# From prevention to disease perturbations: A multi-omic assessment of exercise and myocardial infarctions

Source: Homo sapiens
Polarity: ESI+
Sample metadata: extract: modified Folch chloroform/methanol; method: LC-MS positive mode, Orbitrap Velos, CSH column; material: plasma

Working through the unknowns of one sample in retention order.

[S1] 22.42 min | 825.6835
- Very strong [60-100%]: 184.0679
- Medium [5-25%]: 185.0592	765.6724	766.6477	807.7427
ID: Best ion formula, uncertain: C48H94N2O6P+. A better scan would help confirm this.

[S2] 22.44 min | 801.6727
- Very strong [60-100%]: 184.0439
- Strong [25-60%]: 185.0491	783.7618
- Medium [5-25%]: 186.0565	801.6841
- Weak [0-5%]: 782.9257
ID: Likely the lipid SM 41:2;O2 (C46H91N2O6P, [M+H]+). What was isolated is the M+2 isotope of that ion. Confidence 0.73.

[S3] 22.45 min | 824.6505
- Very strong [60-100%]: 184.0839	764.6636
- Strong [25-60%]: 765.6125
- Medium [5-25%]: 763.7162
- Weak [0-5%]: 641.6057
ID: The ion is C48H91NO7P+. A better scan would help confirm this. Much of the strong signal is not assigned to this ion.

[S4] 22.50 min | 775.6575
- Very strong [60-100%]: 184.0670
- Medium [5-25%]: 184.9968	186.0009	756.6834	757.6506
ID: Best ion formula, uncertain: C44H90N2O6P+. What was isolated is the M+2 isotope of that ion.

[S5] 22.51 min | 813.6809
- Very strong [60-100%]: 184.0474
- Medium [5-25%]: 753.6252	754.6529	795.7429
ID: Best ion formula, uncertain: C47H94N2O6P+.

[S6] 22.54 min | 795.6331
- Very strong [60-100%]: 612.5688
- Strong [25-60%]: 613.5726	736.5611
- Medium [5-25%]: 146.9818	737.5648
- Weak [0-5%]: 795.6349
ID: Ion C44H89N2NaO6P+, likely [M+Na]+ of C44H89N2O6P; structure open. Class: Sphingolipids. Confidence 0.78.
Assigned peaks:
  795.6349 precursor
  736.5611 C41H80NNaO6P+ (C3H9N lost)
  146.9818 C2H5NaO4P+

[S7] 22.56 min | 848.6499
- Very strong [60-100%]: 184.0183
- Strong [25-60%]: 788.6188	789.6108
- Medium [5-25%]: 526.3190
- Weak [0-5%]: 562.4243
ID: Best ion formula, uncertain: C50H91NO7P+. A better scan would help confirm this. Much of the strong signal is not assigned to this ion.

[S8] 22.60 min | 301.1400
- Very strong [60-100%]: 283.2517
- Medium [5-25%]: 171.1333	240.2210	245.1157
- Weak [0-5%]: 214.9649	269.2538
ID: Ion C16H22NaO4+, likely [M+Na]+ of C16H22O4; structure open.

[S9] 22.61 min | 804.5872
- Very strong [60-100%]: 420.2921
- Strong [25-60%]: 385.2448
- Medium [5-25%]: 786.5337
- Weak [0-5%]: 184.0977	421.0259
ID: The ion is C47H83NO7P+. A better scan would help confirm this.

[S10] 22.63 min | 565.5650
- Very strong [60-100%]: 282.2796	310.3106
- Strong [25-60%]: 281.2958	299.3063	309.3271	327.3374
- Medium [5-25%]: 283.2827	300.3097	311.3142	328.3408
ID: [M+H]+ of C36H72N2O2; probably N-[2-(hexadecanoylamino)ethyl]octadecanamide, CCCCCCCCCCCCCCCCCC(=O)NCCNC(=O)CCCCCCCCCCCCCCC or a near isomer. Class: Fatty Acyls. Confidence 0.73.
Structure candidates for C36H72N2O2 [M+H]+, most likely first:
  0.73 N-[2-(hexadecanoylamino)ethyl]octadecanamide, CCCCCCCCCCCCCCCCCC(=O)NCCNC(=O)CCCCCCCCCCCCCCC
  0.27 other
Assigned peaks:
  327.3374 C20H43N2O+
  310.3106 C20H40NO+
  309.3271 C20H41N2+
  299.3063 C18H39N2O+
  282.2796 C18H36NO+
  281.2958 C18H37N2+

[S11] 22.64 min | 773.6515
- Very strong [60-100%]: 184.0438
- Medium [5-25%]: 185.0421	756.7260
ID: A weak lead: SM 39:1;O2, C44H89N2O6P, [M+H]+. Confidence 0.64.

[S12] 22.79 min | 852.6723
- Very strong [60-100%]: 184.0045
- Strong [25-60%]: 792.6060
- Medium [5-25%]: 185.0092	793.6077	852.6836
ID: Best ion formula, uncertain: C50H93NO7P+. What was isolated is the M+2 isotope of that ion.

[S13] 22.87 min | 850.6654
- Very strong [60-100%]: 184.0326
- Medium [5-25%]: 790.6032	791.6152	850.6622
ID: Best ion formula, uncertain: C50H93NO7P+. A better scan would help confirm this.

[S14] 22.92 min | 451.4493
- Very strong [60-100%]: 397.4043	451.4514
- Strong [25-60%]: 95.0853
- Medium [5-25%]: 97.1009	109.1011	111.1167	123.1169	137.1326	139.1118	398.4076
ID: Best ion formula, uncertain: C30H59O2+. Another ion of the same compound would help confirm this. Confidence 0.51.
Assigned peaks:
  451.4514 precursor
  397.4043 C26H53O2+ (C4H6 lost)
  139.1118 C9H15O+
  137.1326 C10H17+
  123.1169 C9H15+
  111.1167 C8H15+
  109.1011 C8H13+
  97.1009 C7H13+
  95.0853 C7H11+

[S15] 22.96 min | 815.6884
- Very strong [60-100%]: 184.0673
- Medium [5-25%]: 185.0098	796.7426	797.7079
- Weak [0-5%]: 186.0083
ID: Best ion formula, uncertain: C47H94N2O6P+. What was isolated is the M+2 isotope of that ion.
